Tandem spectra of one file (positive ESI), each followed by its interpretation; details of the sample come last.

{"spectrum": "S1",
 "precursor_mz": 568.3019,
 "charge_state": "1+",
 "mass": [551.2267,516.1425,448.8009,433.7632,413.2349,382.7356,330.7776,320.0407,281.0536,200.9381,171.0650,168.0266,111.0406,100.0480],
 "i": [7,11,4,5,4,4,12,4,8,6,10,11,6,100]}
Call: Ranked ion formulas (unconfirmed): C29H43N3NaO7+ (score 0.12, explains 50%). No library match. Eluted at 22.8 min.

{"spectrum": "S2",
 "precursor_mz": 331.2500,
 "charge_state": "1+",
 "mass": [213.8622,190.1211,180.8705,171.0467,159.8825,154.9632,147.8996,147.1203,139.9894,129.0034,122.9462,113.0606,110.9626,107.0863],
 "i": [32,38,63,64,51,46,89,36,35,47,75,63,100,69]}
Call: Small ions: 113.0606 C6H9O2+, 107.0863 C8H11+. No formula scored well. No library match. Eluted at 22.5 min.

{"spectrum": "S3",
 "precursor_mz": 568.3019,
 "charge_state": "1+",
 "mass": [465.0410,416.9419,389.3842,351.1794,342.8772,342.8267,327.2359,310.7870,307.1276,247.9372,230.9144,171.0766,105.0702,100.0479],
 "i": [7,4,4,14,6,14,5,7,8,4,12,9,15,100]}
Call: Small ions: 171.0766 C7H11N2O3+, 105.0702 C8H9+. No formula scored well. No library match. Eluted at 22.4 min.

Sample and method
Listed for the study as a whole: Human, Rat, Mouse, Monkey
Mass spectrometer: 6530 QTOF/MS
Time: 4 h
Material: liver microsomes
Title: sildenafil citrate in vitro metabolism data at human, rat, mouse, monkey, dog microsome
Keywords: sildenafil, liver microsome, metabolite, metabolism
